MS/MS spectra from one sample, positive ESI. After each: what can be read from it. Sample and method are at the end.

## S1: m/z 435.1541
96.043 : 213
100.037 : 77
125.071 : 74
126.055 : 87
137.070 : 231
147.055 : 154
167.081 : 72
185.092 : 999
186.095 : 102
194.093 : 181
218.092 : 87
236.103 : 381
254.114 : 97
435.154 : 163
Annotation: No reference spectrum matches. Tentative formulas, best first: C21H27N2O6S+ (97% of fragment height). Observed at 2.5 min.

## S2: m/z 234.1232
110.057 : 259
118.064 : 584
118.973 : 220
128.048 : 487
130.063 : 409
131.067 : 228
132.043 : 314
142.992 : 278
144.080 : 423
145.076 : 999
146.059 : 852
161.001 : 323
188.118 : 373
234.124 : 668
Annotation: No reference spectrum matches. Tentative formulas, best first: C12H16N3O2+ (79% of fragment height). The first would be C12H15N3O2 as [M+H]+. Assuming C12H16N3O2+: fragment formulas: 188.118 C11H14N3+, 146.059 C9H8NO+, 145.076 C9H9N2+, 144.080 C10H10N+, 132.043 C8H6NO+, 130.063 C9H8N+, 128.048 C9H6N+, 118.064 C8H8N+, 110.057 C6H8NO+. Precursor loses CH2O2 to 188.118. Observed at 2.9 min.

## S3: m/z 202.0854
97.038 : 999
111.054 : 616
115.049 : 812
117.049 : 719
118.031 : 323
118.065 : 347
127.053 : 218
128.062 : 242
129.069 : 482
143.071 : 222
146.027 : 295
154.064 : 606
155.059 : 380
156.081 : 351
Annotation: Tentative composition C12H12NO2+. Some main peaks are unassigned, so the spectrum may be mixed. Observed at 3.4 min.

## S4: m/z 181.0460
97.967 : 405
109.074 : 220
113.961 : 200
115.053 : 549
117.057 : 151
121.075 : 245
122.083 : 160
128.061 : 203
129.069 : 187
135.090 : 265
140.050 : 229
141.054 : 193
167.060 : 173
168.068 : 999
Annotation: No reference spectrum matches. No formula scored well. Observed at 3.5 min.

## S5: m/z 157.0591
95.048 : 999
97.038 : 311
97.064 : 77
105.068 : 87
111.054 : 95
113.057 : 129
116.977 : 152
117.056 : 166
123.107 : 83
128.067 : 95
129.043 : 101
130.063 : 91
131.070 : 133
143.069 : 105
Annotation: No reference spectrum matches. Tentative formulas, best first: C6H9N2O3+ (44% of fragment height). The first would be C6H8N2O3 as [M+H]+. Assuming C6H9N2O3+: fragments: 111.054 C5H7N2O+, 97.038 C4H5N2O+. Precursor loses C2H4O2 to 97.038. Observed at 3.5 min.

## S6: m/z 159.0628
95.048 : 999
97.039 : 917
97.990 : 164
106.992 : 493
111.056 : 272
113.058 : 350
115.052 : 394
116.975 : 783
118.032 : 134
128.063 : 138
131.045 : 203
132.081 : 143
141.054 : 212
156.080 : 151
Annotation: Tentative composition C7H11O4+. This ion alone may not settle the call. Some main peaks are unassigned, so the spectrum may be mixed. Observed at 3.6 min.

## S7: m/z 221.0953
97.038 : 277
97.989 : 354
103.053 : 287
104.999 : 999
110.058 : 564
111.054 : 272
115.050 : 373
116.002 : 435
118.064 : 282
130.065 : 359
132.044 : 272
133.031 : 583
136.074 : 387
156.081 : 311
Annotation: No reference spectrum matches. No formula scored well. Observed at 3.6 min.

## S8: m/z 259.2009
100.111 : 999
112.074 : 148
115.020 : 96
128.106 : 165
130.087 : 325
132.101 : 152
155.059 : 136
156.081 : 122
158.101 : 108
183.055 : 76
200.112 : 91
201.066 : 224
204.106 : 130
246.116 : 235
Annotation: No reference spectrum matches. Tentative formulas, best first: C13H27N2O3+ (54% of fragment height). Small ions: 100.111 C6H14N+. Observed at 3.6 min.

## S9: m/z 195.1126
98.059 : 459 [C5H8NO+]
117.056 : 389
124.111 : 328 [C8H14N+]
135.090 : 456 [C8H11N2+]
136.099 : 967
149.107 : 999 [C9H13N2+]
152.062 : 373
156.101 : 218 [C8H14NO2+]
165.070 : 310
167.085 : 494
169.134 : 200
177.102 : 204 [C10H13N2O+]
193.088 : 395
195.112 : 449 [C10H15N2O2+ (precursor)]
Annotation: Likely formula C10H14N2O2 ([M+H]+, ion C10H15N2O2+). Confidence 0.81. Observed at 3.6 min.
Possible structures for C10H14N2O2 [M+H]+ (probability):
- 3-ethyl-4-(1H-imidazol-5-ylmethyl)oxolan-2-one, CCC1C(=O)OCC1Cc1cnc[nH]1 (10%)
- something else (90%)

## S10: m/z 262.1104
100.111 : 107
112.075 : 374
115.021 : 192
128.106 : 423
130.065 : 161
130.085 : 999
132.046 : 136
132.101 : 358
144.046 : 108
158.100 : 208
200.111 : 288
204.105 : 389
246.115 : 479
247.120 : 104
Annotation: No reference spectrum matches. Tentative formulas, best first: C11H20NO4S+ (90% of fragment height). Small ions: 100.111 C6H14N+. Observed at 3.7 min.

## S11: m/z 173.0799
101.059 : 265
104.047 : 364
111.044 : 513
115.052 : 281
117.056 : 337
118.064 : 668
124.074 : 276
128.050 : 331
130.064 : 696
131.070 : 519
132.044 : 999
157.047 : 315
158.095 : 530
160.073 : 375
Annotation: Ion formula C8H13O4+; adduct and structure open. This scan alone may not settle the call. Some main peaks are unassigned, so the spectrum may be mixed. Observed at 3.7 min.

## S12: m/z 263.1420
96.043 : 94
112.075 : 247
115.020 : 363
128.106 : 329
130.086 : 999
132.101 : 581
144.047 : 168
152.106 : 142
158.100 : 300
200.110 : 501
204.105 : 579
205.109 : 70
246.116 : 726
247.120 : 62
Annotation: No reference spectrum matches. Tentative formulas, best first: C11H23N2O3S+ (95% of fragment height). The first would be C11H22N2O3S as [M+H]+. Assuming C11H23N2O3S+: peaks explained: 246.116 C11H20NO3S+, 204.105 C9H18NO2S+, 200.110 C10H18NOS+, 158.100 C8H16NS+, 152.106 C9H14NO+, 144.047 C6H10NOS+, 132.101 C6H14NO2+, 130.086 C6H12NO2+, 128.106 C7H14NO+, 115.020 C5H7OS+, 112.075 C6H10NO+, 96.043 C5H6NO+. Precursor loses NH3 to 246.116. Observed at 3.9 min.

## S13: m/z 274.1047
100.038 : 209
100.074 : 387 [C5H10NO+]
110.059 : 364 [C6H8NO+]
111.043 : 271
114.090 : 465 [C6H12NO+]
122.059 : 588 [C7H8NO+]
133.031 : 244
136.075 : 408 [C8H10NO+]
164.071 : 926 [C9H10NO2+]
170.063 : 836
182.081 : 416 [C9H12NO3+]
210.076 : 305 [C10H12NO4+]
212.074 : 999
230.085 : 330
Annotation: Likely formula C13H17NO4 ([M+Na]+, ion C13H17NNaO4+). This ion alone may not settle the call. Confidence 0.81. Observed at 4.1 min.

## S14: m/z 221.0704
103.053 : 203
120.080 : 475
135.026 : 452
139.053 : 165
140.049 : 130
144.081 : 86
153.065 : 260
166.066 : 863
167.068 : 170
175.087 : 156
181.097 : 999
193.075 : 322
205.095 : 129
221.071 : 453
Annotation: Tentative composition C14H9N2O+. This scan alone may not settle the call. Some main peaks are unassigned, so the spectrum may be mixed. Observed at 4.1 min.

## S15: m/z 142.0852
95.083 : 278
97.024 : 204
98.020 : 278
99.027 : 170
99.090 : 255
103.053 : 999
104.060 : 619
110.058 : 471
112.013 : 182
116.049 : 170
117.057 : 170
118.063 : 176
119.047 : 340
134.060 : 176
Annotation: Tentative composition C7H12NO2+. Some main peaks are unassigned, so the spectrum may be mixed. Observed at 4.3 min.

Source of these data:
Species: Photorhabdus or Xenorhabdus
Mass spectrometer: impact
Preparation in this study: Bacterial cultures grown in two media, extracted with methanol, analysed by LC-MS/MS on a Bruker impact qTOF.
Material: bacterial culture extract
Method: Bruker impact qTOF LC-MS/MS
Extract: methanol
Study: PhotoXeno Thai screen
